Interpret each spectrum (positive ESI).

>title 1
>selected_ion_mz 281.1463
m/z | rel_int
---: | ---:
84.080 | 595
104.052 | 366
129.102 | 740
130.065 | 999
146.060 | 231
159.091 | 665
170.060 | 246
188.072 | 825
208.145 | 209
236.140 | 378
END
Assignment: Small ions: 84.080 C5H10N+. Commonly read as 84.080 (lysine or pipecolate immonium), though other structures fit. Elutes at 144 s.

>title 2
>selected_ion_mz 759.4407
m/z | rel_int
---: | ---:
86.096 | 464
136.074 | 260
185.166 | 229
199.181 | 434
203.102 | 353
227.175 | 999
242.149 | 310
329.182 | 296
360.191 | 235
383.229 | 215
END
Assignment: Small ions: 86.096 C5H12N+. Commonly read as 86.096 (leucine or isoleucine immonium), though other structures fit. Elutes at 181 s.

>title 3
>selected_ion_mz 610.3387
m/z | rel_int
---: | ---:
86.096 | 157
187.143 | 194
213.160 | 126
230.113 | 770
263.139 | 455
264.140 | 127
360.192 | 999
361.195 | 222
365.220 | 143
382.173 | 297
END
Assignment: Small ions: 86.096 C5H12N+. Commonly read as 86.096 (leucine or isoleucine immonium), though other structures fit. Elutes at 185 s.

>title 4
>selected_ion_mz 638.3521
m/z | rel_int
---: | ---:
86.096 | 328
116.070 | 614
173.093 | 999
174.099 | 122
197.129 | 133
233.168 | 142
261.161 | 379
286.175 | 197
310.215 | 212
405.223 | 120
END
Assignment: Small ions: 116.070 C5H10NO2+, 86.096 C5H12N+. Commonly read as 86.096 (leucine or isoleucine immonium), though other structures fit. Elutes at 193 s.

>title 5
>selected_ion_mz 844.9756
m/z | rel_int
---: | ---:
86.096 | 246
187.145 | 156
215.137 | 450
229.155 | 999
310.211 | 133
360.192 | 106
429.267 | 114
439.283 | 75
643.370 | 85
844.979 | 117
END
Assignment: Small ions: 86.096 C5H12N+. Commonly read as 86.096 (leucine or isoleucine immonium), though other structures fit. Elutes at 213 s.

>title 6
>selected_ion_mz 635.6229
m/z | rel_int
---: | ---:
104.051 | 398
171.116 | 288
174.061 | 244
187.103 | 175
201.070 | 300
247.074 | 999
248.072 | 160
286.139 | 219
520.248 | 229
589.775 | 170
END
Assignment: Small ions: 171.116 C13H15+. Elutes at 237 s.

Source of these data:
Organism or sample type: Flavonifractor plautii
Acquired on: maXis
Study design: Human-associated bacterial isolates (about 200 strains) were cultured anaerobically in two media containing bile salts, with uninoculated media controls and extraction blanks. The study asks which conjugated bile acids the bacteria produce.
Run details: method: polar C18 reverse phase, positive ESI, maXis Q-ToF; extract: methanol; material: bacterial culture; time: 72 h anaerobic incubation; medium: fecal culture medium with bile salts; strain: Clostridium orbiscindens CC43_001K
Data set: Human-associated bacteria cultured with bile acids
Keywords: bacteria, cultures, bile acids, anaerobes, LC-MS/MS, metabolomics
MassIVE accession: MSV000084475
